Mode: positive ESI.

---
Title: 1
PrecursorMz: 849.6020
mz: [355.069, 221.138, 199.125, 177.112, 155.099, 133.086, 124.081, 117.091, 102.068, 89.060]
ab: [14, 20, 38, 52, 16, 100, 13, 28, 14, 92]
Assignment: Fragments with one fitting formula: 117.091 C6H13O2+, 89.060 C4H9O2+. Commonly read as 89.060 (polyethylene glycol unit), though other structures fit. RT = 11.1 min

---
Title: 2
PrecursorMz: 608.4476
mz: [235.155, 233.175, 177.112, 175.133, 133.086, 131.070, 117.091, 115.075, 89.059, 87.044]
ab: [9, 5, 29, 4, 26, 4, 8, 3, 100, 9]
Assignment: Fragments with one fitting formula: 89.059 C4H9O2+, 87.044 C4H7O2+. Commonly read as 89.059 (polyethylene glycol unit), though other structures fit. Tentative formulas, best first: C30H62N3O9+, score 0.11. RT = 10.7 min

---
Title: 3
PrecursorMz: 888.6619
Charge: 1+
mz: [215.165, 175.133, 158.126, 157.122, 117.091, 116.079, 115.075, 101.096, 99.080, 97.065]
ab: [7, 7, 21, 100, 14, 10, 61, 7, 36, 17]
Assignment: Fragments with one fitting formula: 157.122 C9H17O2+, 117.091 C6H13O2+, 115.075 C6H11O2+, 101.096 C6H13O+, 99.080 C6H11O+, 97.065 C6H9O+. RT = 11.1 min

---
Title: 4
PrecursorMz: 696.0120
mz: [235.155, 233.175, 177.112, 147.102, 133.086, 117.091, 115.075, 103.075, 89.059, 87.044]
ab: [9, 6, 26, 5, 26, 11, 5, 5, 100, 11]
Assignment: Fragments with one fitting formula: 147.102 C7H15O3+, 89.059 C4H9O2+, 87.044 C4H7O2+. Commonly read as 89.059 (polyethylene glycol unit), though other structures fit. RT = 11.2 min

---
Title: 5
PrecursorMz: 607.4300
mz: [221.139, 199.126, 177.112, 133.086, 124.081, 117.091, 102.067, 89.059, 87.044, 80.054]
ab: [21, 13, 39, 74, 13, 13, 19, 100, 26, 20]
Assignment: Fragments with one fitting formula: 89.059 C4H9O2+, 87.044 C4H7O2+. Commonly read as 89.059 (polyethylene glycol unit), though other structures fit. RT = 10.7 min

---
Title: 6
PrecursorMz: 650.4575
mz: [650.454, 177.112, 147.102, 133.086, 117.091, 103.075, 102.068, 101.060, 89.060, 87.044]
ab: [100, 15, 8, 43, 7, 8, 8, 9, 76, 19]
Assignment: Fragments with one fitting formula: 147.102 C7H15O3+, 117.091 C6H13O2+, 103.075 C5H11O2+, 101.060 C5H9O2+, 89.060 C4H9O2+, 87.044 C4H7O2+. Commonly read as 89.060 (polyethylene glycol unit), though other structures fit. RT = 10.8 min

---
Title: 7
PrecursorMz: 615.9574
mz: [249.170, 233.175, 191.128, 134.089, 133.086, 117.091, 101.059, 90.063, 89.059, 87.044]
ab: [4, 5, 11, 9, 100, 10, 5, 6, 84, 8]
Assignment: Fragments with one fitting formula: 89.059 C4H9O2+, 87.044 C4H7O2+. Commonly read as 89.059 (polyethylene glycol unit), though other structures fit. RT = 10.9 min

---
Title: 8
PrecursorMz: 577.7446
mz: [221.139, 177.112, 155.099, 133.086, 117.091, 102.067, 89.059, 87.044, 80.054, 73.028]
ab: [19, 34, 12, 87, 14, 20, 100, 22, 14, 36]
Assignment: Fragments with one fitting formula: 89.059 C4H9O2+, 87.044 C4H7O2+, 73.028 C3H5O2+. Commonly read as 89.059 (polyethylene glycol unit), though other structures fit. RT = 10.7 min

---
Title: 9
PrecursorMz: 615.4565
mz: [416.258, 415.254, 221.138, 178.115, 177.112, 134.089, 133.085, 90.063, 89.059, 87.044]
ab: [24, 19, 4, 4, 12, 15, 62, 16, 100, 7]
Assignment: Fragments with one fitting formula: 89.059 C4H9O2+, 87.044 C4H7O2+. Commonly read as 89.059 (polyethylene glycol unit), though other structures fit. RT = 11.1 min

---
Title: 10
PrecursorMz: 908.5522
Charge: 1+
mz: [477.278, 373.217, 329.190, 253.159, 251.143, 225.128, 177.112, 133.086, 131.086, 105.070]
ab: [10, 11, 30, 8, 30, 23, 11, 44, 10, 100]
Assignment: Fragments with one fitting formula: 131.086 C10H11+, 105.070 C8H9+. RT = 10.7 min

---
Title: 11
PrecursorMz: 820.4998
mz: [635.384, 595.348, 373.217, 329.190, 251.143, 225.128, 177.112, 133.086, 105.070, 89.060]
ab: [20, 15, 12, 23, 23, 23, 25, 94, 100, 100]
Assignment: Fragments with one fitting formula: 105.070 C8H9+, 89.060 C4H9O2+. Commonly read as 89.060 (polyethylene glycol unit), though other structures fit. RT = 10.7 min

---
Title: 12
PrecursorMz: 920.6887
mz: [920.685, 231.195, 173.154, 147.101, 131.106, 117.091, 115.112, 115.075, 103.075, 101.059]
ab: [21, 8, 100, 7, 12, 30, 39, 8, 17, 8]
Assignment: Fragments with one fitting formula: 173.154 C10H21O2+. RT = 11.0 min

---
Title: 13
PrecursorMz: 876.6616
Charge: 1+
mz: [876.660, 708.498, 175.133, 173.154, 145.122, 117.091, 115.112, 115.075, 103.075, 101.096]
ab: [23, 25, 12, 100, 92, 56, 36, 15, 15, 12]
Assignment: Fragments with one fitting formula: 173.154 C10H21O2+, 145.122 C8H17O2+, 117.091 C6H13O2+, 115.112 C7H15O+, 115.075 C6H11O2+, 103.075 C5H11O2+. RT = 11.1 min

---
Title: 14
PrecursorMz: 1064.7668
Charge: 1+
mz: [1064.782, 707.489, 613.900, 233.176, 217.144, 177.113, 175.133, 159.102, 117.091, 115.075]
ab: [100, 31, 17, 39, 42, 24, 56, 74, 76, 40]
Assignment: Fragments with one fitting formula: 159.102 C8H15O3+, 117.091 C6H13O2+, 115.075 C6H11O2+. RT = 11.2 min

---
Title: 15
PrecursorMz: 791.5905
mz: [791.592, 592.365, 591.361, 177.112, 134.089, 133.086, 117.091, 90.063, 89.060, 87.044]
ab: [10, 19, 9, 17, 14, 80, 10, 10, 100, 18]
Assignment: Ion formula probably C39H84NO14+. The selected precursor is its M+1 isotope peak. (p = 0.55). RT = 11.2 min

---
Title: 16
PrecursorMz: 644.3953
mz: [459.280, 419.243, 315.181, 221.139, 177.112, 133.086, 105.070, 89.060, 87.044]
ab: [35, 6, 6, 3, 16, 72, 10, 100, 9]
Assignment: Fragments with one fitting formula: 105.070 C8H9+, 89.060 C4H9O2+, 87.044 C4H7O2+. Commonly read as 89.060 (polyethylene glycol unit), though other structures fit. RT = 10.8 min

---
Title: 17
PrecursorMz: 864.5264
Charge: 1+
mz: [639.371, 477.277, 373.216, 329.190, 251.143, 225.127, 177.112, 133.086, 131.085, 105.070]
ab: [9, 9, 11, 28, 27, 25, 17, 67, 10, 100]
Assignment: Fragments with one fitting formula: 131.085 C10H11+, 105.070 C8H9+. RT = 10.7 min

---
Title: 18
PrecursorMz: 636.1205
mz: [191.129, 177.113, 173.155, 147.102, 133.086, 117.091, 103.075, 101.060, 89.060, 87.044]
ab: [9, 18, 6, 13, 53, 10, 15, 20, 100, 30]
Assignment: Tentative formulas, best first: C27H26NO17+, score 0.90. Top candidate: [M+NH4]+ of C27H22O17. If C27H26NO17+: fragments: 147.102 C7H15O3+, 117.091 C6H13O2+, 103.075 C5H11O2+, 101.060 C5H9O2+, 89.060 C4H9O2+, 87.044 C4H7O2+. RT = 10.9 min

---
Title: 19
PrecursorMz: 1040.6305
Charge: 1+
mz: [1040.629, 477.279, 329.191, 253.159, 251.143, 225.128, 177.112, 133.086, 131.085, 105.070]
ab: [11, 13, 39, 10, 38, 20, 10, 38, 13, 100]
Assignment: Fragments with one fitting formula: 131.085 C10H11+, 105.070 C8H9+. RT = 10.7 min

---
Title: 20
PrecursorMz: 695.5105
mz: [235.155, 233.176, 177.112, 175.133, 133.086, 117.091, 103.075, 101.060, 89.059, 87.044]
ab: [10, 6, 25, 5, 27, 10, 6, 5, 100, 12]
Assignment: Tentative formulas, best first: C40H71O9+, score 0.83. Top candidate: [M+H]+ of C40H70O9. If C40H71O9+: fragments: 235.155 C11H23O5+, 233.176 C12H25O4+, 175.133 C9H19O3+, 117.091 C6H13O2+, 103.075 C5H11O2+, 101.060 C5H9O2+, 87.044 C4H7O2+. RT = 11.2 min

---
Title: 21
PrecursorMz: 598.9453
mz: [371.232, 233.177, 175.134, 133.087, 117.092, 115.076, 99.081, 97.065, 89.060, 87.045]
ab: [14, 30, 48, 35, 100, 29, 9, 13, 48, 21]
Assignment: Fragments with one fitting formula: 117.092 C6H13O2+, 115.076 C6H11O2+, 99.081 C6H11O+, 97.065 C6H9O+, 89.060 C4H9O2+, 87.045 C4H7O2+. Commonly read as 89.060 (polyethylene glycol unit), though other structures fit. RT = 11.3 min

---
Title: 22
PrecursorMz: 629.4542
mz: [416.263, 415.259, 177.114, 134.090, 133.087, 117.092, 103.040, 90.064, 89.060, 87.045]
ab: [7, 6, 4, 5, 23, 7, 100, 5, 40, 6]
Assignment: Fragments with one fitting formula: 103.040 C4H7O3+, 89.060 C4H9O2+, 87.045 C4H7O2+. Commonly read as 89.060 (polyethylene glycol unit), though other structures fit. RT = 11.0 min

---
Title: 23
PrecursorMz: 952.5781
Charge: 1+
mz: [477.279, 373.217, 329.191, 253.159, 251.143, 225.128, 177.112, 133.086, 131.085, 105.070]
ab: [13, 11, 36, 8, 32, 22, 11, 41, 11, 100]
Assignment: Fragments with one fitting formula: 131.085 C10H11+, 105.070 C8H9+. RT = 10.7 min

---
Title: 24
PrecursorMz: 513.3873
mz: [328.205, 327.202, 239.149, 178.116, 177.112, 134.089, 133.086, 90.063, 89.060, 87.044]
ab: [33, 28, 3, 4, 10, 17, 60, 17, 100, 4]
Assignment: Fragments with one fitting formula: 89.060 C4H9O2+. Commonly read as 89.060 (polyethylene glycol unit), though other structures fit. RT = 10.8 min

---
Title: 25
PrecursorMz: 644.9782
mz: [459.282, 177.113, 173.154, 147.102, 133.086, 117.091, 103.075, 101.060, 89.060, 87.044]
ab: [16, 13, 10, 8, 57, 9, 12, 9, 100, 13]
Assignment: Fragments with one fitting formula: 173.154 C10H21O2+, 147.102 C7H15O3+, 117.091 C6H13O2+, 103.075 C5H11O2+, 101.060 C5H9O2+, 89.060 C4H9O2+, 87.044 C4H7O2+. Commonly read as 89.060 (polyethylene glycol unit), though other structures fit. RT = 11.2 min

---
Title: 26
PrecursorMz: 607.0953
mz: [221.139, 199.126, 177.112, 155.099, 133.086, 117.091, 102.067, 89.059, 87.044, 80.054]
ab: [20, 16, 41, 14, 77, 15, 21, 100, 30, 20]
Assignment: Fragments with one fitting formula: 89.059 C4H9O2+, 87.044 C4H7O2+. Commonly read as 89.059 (polyethylene glycol unit), though other structures fit. RT = 10.7 min

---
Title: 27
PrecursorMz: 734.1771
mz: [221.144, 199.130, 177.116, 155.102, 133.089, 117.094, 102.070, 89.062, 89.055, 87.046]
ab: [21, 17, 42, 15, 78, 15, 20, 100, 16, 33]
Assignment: Not annotated. RT = 10.9 min

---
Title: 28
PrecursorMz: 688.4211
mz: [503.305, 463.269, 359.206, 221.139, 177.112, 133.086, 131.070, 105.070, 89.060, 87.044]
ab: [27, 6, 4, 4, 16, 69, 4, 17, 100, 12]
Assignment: Fragments with one fitting formula: 105.070 C8H9+, 89.060 C4H9O2+, 87.044 C4H7O2+. Commonly read as 89.060 (polyethylene glycol unit), though other structures fit. RT = 10.8 min

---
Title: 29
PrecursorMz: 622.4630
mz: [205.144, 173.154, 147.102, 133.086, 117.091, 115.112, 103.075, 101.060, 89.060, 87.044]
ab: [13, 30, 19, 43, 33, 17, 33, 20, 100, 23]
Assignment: Fragments with one fitting formula: 173.154 C10H21O2+, 147.102 C7H15O3+, 117.091 C6H13O2+, 115.112 C7H15O+, 103.075 C5H11O2+, 101.060 C5H9O2+, 89.060 C4H9O2+, 87.044 C4H7O2+. Commonly read as 89.060 (polyethylene glycol unit), though other structures fit. RT = 11.2 min

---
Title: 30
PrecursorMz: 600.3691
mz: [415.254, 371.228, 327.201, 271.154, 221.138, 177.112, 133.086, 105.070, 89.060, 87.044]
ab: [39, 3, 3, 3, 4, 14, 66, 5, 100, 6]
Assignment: Fragments with one fitting formula: 105.070 C8H9+, 89.060 C4H9O2+, 87.044 C4H7O2+. Commonly read as 89.060 (polyethylene glycol unit), though other structures fit. RT = 10.8 min

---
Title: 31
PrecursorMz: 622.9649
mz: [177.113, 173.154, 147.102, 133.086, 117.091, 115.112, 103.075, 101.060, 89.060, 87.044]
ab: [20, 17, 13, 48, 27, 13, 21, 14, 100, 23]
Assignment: Fragments with one fitting formula: 173.154 C10H21O2+, 147.102 C7H15O3+, 117.091 C6H13O2+, 115.112 C7H15O+, 103.075 C5H11O2+, 101.060 C5H9O2+, 89.060 C4H9O2+, 87.044 C4H7O2+. Commonly read as 89.060 (polyethylene glycol unit), though other structures fit. RT = 11.2 min

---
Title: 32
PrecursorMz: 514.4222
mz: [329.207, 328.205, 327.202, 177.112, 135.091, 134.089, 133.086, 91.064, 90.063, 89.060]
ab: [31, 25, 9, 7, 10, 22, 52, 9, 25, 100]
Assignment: Fragments with one fitting formula: 89.060 C4H9O2+. Commonly read as 89.060 (polyethylene glycol unit), though other structures fit. RT = 10.8 min

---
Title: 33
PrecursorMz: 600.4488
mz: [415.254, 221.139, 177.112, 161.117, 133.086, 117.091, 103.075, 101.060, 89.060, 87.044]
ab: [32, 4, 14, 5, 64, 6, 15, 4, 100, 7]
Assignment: Fragments with one fitting formula: 117.091 C6H13O2+, 103.075 C5H11O2+, 89.060 C4H9O2+, 87.044 C4H7O2+. Commonly read as 89.060 (polyethylene glycol unit), though other structures fit. RT = 11.1 min

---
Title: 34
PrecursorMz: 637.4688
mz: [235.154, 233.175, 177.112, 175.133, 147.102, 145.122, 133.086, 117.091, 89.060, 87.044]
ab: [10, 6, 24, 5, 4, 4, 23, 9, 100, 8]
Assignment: Tentative formulas, best first: C37H65O8+, score 0.83. Top candidate: [M+H]+ of C37H64O8. If C37H65O8+: fragments: 235.154 C11H23O5+, 233.175 C12H25O4+, 175.133 C9H19O3+, 117.091 C6H13O2+, 87.044 C4H7O2+. RT = 10.8 min

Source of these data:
Source: Escherichia coli
MS platform: Orbitrap ID-X
This injection: extract: XAD resin; method: Orbitrap ID-X LC-MS/MS
Project: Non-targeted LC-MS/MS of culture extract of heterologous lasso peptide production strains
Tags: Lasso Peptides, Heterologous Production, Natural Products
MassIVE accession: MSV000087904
